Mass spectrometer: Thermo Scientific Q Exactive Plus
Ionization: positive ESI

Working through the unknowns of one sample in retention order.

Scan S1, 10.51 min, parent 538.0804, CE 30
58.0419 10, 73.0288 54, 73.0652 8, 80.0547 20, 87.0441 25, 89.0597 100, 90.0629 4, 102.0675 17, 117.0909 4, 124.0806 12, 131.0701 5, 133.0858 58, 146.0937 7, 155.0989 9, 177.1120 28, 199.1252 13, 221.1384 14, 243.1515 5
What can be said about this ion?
Ranked ion formulas (unconfirmed): C15H25NO18P+, score 0.28. By mass alone: 133.0858 C6H13O3+, 89.0597 C4H9O2+, 87.0441 C4H7O2+, 73.0652 C4H9O+, 73.0288 C3H5O2+. The spectrum may be mixed.

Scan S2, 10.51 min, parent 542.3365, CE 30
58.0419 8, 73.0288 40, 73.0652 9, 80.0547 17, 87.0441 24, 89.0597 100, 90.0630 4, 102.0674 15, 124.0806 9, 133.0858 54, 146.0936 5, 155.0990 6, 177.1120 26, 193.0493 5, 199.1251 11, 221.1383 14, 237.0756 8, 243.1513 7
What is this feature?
Ranked ion formulas (unconfirmed): C25H54NO7P2+, score 0.25. By mass alone: 133.0858 C6H13O3+, 89.0597 C4H9O2+, 87.0441 C4H7O2+, 73.0652 C4H9O+, 73.0288 C3H5O2+. The spectrum may be mixed.

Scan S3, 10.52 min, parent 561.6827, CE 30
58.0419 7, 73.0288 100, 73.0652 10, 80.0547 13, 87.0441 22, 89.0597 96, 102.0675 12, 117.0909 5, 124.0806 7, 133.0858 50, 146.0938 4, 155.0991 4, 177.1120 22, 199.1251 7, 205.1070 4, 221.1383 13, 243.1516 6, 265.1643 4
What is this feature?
Likely multiply charged ion. Another ion of the same compound would help confirm this. (p = 0.90) The spectrum may be mixed.

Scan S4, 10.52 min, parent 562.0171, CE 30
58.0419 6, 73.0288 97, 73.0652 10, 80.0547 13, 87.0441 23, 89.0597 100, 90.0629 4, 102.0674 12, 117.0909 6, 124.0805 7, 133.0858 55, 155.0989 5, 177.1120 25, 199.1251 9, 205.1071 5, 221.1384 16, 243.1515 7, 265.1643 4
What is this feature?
By mass alone: 133.0858 C6H13O3+, 117.0909 C6H13O2+, 89.0597 C4H9O2+, 87.0441 C4H7O2+, 73.0652 C4H9O+, 73.0288 C3H5O2+. The spectrum may be mixed.

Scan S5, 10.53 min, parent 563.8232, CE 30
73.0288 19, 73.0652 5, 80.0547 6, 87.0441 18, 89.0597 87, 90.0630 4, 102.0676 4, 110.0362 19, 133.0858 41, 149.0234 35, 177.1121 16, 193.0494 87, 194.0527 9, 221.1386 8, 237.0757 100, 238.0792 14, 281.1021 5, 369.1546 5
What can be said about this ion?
By mass alone: 133.0858 C6H13O3+, 89.0597 C4H9O2+, 87.0441 C4H7O2+, 73.0652 C4H9O+, 73.0288 C3H5O2+. The spectrum may be mixed.

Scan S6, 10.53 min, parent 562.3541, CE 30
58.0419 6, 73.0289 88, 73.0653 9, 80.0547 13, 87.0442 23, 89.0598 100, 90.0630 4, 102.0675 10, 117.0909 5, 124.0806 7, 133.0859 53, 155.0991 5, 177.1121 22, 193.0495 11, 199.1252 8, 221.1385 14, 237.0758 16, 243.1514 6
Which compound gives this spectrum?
By mass alone: 133.0859 C6H13O3+, 117.0909 C6H13O2+, 89.0598 C4H9O2+, 87.0442 C4H7O2+, 73.0653 C4H9O+, 73.0289 C3H5O2+. The spectrum may be mixed.

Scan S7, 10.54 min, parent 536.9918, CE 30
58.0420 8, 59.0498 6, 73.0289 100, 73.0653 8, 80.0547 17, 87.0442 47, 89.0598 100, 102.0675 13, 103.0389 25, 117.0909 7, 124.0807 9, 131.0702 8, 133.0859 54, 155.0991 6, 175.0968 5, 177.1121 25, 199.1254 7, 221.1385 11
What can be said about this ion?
By mass alone: 133.0859 C6H13O3+, 131.0702 C6H11O3+, 117.0909 C6H13O2+, 103.0389 C4H7O3+, 89.0598 C4H9O2+, 87.0442 C4H7O2+, 73.0653 C4H9O+, 73.0289 C3H5O2+, 59.0498 C3H7O+. The spectrum may be mixed.

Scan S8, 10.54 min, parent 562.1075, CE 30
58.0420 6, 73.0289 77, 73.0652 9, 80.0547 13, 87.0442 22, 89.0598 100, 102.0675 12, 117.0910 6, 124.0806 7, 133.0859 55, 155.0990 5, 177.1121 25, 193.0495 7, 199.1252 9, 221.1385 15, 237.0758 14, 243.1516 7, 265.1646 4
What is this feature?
By mass alone: 133.0859 C6H13O3+, 117.0910 C6H13O2+, 89.0598 C4H9O2+, 87.0442 C4H7O2+, 73.0652 C4H9O+, 73.0289 C3H5O2+. The spectrum may be mixed.

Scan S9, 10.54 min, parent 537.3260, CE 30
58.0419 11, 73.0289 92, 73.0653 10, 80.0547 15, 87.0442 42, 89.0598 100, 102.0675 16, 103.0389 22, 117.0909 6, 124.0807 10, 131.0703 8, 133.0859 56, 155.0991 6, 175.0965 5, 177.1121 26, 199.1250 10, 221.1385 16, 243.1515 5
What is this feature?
By mass alone: 133.0859 C6H13O3+, 131.0703 C6H11O3+, 117.0909 C6H13O2+, 103.0389 C4H7O3+, 89.0598 C4H9O2+, 87.0442 C4H7O2+, 73.0653 C4H9O+, 73.0289 C3H5O2+. The spectrum may be mixed.

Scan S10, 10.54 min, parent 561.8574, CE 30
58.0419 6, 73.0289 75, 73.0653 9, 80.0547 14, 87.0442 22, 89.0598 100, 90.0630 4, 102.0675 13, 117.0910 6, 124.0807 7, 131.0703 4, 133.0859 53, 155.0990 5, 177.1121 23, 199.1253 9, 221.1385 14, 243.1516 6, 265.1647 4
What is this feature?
Likely multiply charged ion. Another ion of the same compound would help confirm this. (p = 0.90) The spectrum may be mixed.

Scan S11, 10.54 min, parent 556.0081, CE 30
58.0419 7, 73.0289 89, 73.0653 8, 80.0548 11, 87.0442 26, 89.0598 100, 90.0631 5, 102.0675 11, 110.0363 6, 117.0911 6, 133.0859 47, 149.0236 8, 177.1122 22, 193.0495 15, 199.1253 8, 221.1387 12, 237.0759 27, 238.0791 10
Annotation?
By mass alone: 133.0859 C6H13O3+, 117.0911 C6H13O2+, 89.0598 C4H9O2+, 87.0442 C4H7O2+, 73.0653 C4H9O+, 73.0289 C3H5O2+. The spectrum may be mixed.

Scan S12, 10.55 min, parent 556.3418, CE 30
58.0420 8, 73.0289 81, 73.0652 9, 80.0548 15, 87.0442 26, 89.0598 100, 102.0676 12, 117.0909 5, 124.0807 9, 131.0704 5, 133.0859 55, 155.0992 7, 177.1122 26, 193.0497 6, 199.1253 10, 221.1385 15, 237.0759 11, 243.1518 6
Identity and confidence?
By mass alone: 133.0859 C6H13O3+, 117.0909 C6H13O2+, 89.0598 C4H9O2+, 87.0442 C4H7O2+, 73.0652 C4H9O+, 73.0289 C3H5O2+. The spectrum may be mixed.

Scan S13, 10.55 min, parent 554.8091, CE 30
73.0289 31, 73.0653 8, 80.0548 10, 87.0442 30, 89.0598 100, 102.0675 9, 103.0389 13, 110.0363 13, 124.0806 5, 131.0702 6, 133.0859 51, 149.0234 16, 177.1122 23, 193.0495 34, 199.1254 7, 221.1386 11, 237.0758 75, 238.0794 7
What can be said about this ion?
By mass alone: 133.0859 C6H13O3+, 131.0702 C6H11O3+, 103.0389 C4H7O3+, 89.0598 C4H9O2+, 87.0442 C4H7O2+, 73.0653 C4H9O+, 73.0289 C3H5O2+. The spectrum may be mixed.

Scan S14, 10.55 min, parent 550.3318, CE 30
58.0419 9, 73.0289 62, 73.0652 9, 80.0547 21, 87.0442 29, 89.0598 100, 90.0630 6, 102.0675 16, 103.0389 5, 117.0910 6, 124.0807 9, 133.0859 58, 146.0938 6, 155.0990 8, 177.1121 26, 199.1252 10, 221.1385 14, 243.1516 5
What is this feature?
By mass alone: 133.0859 C6H13O3+, 117.0910 C6H13O2+, 103.0389 C4H7O3+, 89.0598 C4H9O2+, 87.0442 C4H7O2+, 73.0652 C4H9O+, 73.0289 C3H5O2+. The spectrum may be mixed.

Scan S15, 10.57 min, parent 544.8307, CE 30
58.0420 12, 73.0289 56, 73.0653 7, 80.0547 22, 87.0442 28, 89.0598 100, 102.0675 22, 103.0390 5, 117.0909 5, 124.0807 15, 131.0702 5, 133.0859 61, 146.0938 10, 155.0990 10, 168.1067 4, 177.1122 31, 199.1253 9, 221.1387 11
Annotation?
By mass alone: 133.0859 C6H13O3+, 131.0702 C6H11O3+, 103.0390 C4H7O3+, 89.0598 C4H9O2+, 87.0442 C4H7O2+, 73.0653 C4H9O+, 73.0289 C3H5O2+. The spectrum may be mixed.
